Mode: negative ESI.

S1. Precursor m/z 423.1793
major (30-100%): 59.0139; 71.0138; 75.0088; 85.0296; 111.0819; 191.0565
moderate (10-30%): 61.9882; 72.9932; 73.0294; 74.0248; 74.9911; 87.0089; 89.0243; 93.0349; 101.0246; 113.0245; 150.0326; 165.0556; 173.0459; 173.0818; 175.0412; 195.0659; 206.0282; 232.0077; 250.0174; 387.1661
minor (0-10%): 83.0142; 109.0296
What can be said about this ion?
By mass alone: 173.0459 C7H9O5-, 113.0245 C5H5O3-, 111.0819 C7H11O-, 109.0296 C6H5O2-, 101.0246 C4H5O3-, 93.0349 C6H5O-, 89.0243 C3H5O3-, 87.0089 C3H3O3-, 85.0296 C4H5O2-, 83.0142 C4H3O2-, 75.0088 C2H3O3-, 74.0248 C2H4NO2-, 73.0294 C3H5O2-, 72.9932 C2HO3-, 71.0138 C3H3O2-, 59.0139 C2H3O2-. Often a marker: 113.0245 (hexuronic acid or hexose fragment), 89.0243 (lactate), 74.0248 (glycinate); isomers are possible. No confident formula. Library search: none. Energy setting: 27.5.

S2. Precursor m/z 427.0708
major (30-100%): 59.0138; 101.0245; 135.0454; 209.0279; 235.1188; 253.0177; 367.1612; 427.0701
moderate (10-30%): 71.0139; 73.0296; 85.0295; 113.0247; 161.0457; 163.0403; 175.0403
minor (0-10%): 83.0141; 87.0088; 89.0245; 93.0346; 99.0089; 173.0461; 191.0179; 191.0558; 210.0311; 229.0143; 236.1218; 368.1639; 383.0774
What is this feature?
By mass alone: 173.0461 C7H9O5-, 161.0457 C6H9O5-, 113.0247 C5H5O3-, 101.0245 C4H5O3-, 99.0089 C4H3O3-, 93.0346 C6H5O-, 89.0245 C3H5O3-, 85.0295 C4H5O2-, 83.0141 C4H3O2-, 73.0296 C3H5O2-, 71.0139 C3H3O2-, 59.0138 C2H3O2-. Often a marker: 113.0247 (hexuronic acid or hexose fragment); isomers are possible. No confident formula. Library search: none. Energy setting: 27.5.

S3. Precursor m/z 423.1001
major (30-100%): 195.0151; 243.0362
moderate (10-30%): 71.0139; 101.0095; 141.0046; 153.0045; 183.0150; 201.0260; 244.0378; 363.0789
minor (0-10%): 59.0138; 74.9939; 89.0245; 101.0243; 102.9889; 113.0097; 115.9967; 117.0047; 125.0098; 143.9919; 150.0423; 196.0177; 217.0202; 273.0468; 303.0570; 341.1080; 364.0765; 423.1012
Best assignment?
Precursor loses C2H4O2 to 363.0789, C6H12O6 to 243.0362. By mass alone: 89.0245 C3H5O3-, 71.0139 C3H3O2-, 59.0138 C2H3O2-. No confident formula. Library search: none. Energy setting: 27.5.

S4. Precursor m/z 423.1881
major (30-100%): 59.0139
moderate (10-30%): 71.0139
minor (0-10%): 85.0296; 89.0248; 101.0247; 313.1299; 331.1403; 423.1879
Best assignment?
Ion formula probably C18H31O11-. Energy setting: 27.5.
Assigned peaks: 59.0139 = C2H3O2-; 71.0139 = C3H3O2-; 313.1299 = C15H21O7-; 331.1403 = C15H23O8- (C3H8O3 lost); 423.1879 = C18H31O11- (precursor)

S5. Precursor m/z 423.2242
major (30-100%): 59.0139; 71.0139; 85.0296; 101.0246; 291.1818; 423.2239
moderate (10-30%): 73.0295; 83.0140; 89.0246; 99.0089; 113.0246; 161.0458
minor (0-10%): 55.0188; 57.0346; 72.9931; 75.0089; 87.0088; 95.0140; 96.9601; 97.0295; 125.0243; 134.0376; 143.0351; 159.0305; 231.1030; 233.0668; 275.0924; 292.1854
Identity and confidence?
[M-H]- of C19H36O10; a weak lead is CCCCCCCCOC1OC(COC2OCC(O)C(O)C2O)C(O)C(O)C1O or something close to it. Energy setting: 27.5.
Assigned peaks: 55.0188 = C3H3O-; 57.0346 = C3H5O-; 59.0139 = C2H3O2-; 71.0139 = C3H3O2-; 73.0295 = C3H5O2-; 83.0140 = C4H3O2-; 85.0296 = C4H5O2-; 87.0088 = C3H3O3-; 89.0246 = C3H5O3-; 95.0140 = C5H3O2-; 99.0089 = C4H3O3-; 101.0246 = C4H5O3-; 113.0246 = C5H5O3-; 159.0305 = C6H7O5-; 161.0458 = C6H9O5-; 291.1818 = C14H27O6-; 423.2239 = C19H35O10- (precursor)

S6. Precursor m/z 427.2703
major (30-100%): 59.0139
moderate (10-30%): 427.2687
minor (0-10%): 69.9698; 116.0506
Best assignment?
Ion formula probably C23H39O7-. Energy setting: 27.5.
Assigned peaks: 59.0139 = C2H3O2-; 427.2687 = C23H39O7- (precursor)

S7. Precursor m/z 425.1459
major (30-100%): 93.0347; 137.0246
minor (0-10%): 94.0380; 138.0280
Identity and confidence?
C20H25O10-; most likely C20H26O10 as [M-H]-. No structure assigned. Energy setting: 27.5.
Assigned peaks: 93.0347 = C6H5O-; 137.0246 = C7H5O3-

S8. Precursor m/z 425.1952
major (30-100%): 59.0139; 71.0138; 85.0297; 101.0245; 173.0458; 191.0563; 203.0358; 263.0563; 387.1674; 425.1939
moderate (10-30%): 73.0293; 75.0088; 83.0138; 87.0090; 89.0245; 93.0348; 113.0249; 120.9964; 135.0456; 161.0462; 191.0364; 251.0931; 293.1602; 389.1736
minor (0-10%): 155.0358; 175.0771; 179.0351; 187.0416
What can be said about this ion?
Precursor loses 2 H2O to 389.1736. By mass alone: 173.0458 C7H9O5-, 161.0462 C6H9O5-, 113.0249 C5H5O3-, 101.0245 C4H5O3-, 93.0348 C6H5O-, 89.0245 C3H5O3-, 87.0090 C3H3O3-, 85.0297 C4H5O2-, 83.0138 C4H3O2-, 75.0088 C2H3O3-, 73.0293 C3H5O2-, 71.0138 C3H3O2-, 59.0139 C2H3O2-. Often a marker: 113.0249 (hexuronic acid or hexose fragment), 89.0245 (lactate); isomers are possible. No confident formula. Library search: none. Energy setting: 27.5.

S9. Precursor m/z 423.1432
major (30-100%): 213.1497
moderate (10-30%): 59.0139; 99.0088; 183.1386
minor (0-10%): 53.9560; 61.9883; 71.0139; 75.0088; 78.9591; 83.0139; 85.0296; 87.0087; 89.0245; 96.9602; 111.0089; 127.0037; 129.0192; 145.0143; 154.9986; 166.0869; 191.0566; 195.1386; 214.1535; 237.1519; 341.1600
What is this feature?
Ion formula probably C18H28ClO9-. Energy setting: 27.5.
Assigned peaks: 59.0139 = C2H3O2-; 71.0139 = C3H3O2-; 83.0139 = C4H3O2-; 87.0087 = C3H3O3-; 99.0088 = C4H3O3-; 111.0089 = C5H3O3-; 145.0143 = C5H5O5-; 183.1386 = C11H19O2-; 195.1386 = C12H19O2-; 213.1497 = C12H21O3-

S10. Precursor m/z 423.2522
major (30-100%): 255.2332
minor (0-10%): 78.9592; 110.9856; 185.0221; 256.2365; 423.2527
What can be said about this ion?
[M-H]- of C20H41O7P; a weak lead is CCCCCCCCCCCCCCCC(=O)OCC(O)COP(=O)(O)OC or something close to it. Class: Glycerophospholipids. Energy setting: 27.5.
Assigned peaks: 78.9592 = O3P-; 110.9856 = CH4O4P-; 255.2332 = C16H31O2-; 423.2527 = C20H40O7P- (precursor)
Ranked candidates for C20H41O7P [M-H]-: CCCCCCCCCCCCCCCC(=O)OCC(O)COP(=O)(O)OC 0.56; CCCCCCCCCCCCCCCC(=O)OC(CO)COP(=O)(O)OC (in silico) 0.04; (2-methoxy-3-phosphonooxypropyl) hexadecanoate, CCCCCCCCCCCCCCCC(=O)OCC(COP(=O)(O)O)OC 0.04; something else 0.36

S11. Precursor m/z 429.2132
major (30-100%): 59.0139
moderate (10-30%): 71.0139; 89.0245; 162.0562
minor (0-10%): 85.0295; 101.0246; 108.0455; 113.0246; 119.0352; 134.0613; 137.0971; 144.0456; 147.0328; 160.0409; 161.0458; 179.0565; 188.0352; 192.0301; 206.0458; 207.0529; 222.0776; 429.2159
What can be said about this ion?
C21H33O9-; most likely C21H34O9 as [M-H]-. No structure assigned. Energy setting: 27.5.
Assigned peaks: 59.0139 = C2H3O2-; 71.0139 = C3H3O2-; 89.0245 = C3H5O3-; 101.0246 = C4H5O3-; 113.0246 = C5H5O3-; 119.0352 = C4H7O4-; 429.2159 = C21H33O9- (precursor)

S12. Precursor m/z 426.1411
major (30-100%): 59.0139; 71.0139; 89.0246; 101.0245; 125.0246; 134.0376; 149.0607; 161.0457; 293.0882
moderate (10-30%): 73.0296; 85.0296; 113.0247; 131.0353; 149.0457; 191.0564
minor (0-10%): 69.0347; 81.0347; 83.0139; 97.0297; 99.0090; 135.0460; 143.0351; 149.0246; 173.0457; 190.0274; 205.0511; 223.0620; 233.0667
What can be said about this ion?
[M-H]- of C19H25NO10; a weak lead is Vicianin, N#CC(OC1OC(COC2OCC(O)C(O)C2O)C(O)C(O)C1O)c1ccccc1 or something close to it. Energy setting: 27.5.
Assigned peaks: 59.0139 = C2H3O2-; 69.0347 = C4H5O-; 71.0139 = C3H3O2-; 73.0296 = C3H5O2-; 81.0347 = C5H5O-; 83.0139 = C4H3O2-; 85.0296 = C4H5O2-; 89.0246 = C3H5O3-; 97.0297 = C5H5O2-; 99.0090 = C4H3O3-; 101.0245 = C4H5O3-; 113.0247 = C5H5O3-; 125.0246 = C6H5O3-; 131.0353 = C5H7O4-; 134.0376 = C8H6O2-•; 135.0460 = C8H7O2-; 143.0351 = C6H7O4-; 149.0246 = C8H5O3-; 149.0457 = C5H9O5-; 149.0607 = C9H9O2-; 161.0457 = C6H9O5-; 173.0457 = C7H9O5-; 191.0564 = C7H11O6-; 205.0511 = C11H9O4-; 223.0620 = C11H11O5-; 233.0667 = C9H13O7-; 293.0882 = C11H17O9-
Ranked candidates for C19H25NO10 [M-H]-: Vicianin, N#CC(OC1OC(COC2OCC(O)C(O)C2O)C(O)C(O)C1O)c1ccccc1 0.26; N#CC(OC1OC(COC2OCC(O)(CO)C2O)C(O)C(O)C1O)c1ccccc1 0.07; something else 0.67

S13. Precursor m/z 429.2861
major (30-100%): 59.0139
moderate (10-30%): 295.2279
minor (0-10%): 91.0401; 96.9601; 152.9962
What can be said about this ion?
C23H41O7-; most likely C23H42O7 as [M-H]-. No structure assigned. Energy setting: 27.5.
Assigned peaks: 59.0139 = C2H3O2-; 295.2279 = C18H31O3-

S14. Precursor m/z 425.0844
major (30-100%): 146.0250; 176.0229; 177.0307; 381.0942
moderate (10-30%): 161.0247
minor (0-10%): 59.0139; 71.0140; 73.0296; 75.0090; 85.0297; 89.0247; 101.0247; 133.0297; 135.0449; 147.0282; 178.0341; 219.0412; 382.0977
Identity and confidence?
Precursor loses CO2 to 381.0942. Ranked ion formulas (unconfirmed): C17H17N2O11- 0.68. Assuming C17H17N2O11-: fragments: 381.0942 C16H17N2O9-, 177.0307 C8H5N2O3-, 161.0247 C9H5O3-, 133.0297 C8H5O2-, 101.0247 C4H5O3-, 71.0140 C3H3O2-, 59.0139 C2H3O2-. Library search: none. Energy setting: 27.5.

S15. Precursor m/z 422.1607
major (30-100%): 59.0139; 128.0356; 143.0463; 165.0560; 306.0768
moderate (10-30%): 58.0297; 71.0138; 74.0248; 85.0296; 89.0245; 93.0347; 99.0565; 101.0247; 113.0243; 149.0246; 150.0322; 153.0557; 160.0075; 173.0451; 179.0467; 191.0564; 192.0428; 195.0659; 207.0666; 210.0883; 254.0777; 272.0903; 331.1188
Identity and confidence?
C16H28N3O8S-; most likely C16H29N3O8S as [M-H]-. No structure assigned. Energy setting: 27.5.
Assigned peaks: 58.0297 = C2H4NO-; 59.0139 = C2H3O2-; 71.0138 = C3H3O2-; 74.0248 = C2H4NO2-; 85.0296 = C4H5O2-; 89.0245 = C3H5O3-; 93.0347 = C6H5O-; 99.0565 = C4H7N2O-; 101.0247 = C4H5O3-; 113.0243 = C5H5O3-; 128.0356 = C5H6NO3-; 143.0463 = C5H7N2O3-; 149.0246 = C8H5O3-; 153.0557 = C8H9O3-; 160.0075 = C5H6NO3S-; 165.0560 = C9H9O3-; 173.0451 = C7H9O5-; 179.0467 = C8H7N2O3-; 191.0564 = C7H11O6-; 195.0659 = C10H11O4-; 207.0666 = C11H11O4-; 210.0883 = C9H12N3O3-; 306.0768 = C10H16N3O6S-; 331.1188 = C10H23N2O8S- (C6H5N lost)

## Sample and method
Study organism: Phyllostachys edulis
Mass spectrometer: Q Exactive
Dataset: Reference metabolome of Phyllostachys edulis, several tissues, redundant spectra removed
